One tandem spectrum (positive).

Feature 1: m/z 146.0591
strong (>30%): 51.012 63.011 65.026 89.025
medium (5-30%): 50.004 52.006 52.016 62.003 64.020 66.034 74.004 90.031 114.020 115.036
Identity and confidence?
Ion formula C9H8NO+; adduct and structure open. This scan alone may not settle the call. Confidence 0.90. tR 84 s.
Peak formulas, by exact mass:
  66.034 C4H4N+ loss of C5H4O
  64.020 C4H2N+ loss of C5H6O
  62.003 C4N+ loss of C5H8O

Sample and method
Source: Antarctic bacteria
MS platform: Agilent QTOF
Run details: medium: M1
Study: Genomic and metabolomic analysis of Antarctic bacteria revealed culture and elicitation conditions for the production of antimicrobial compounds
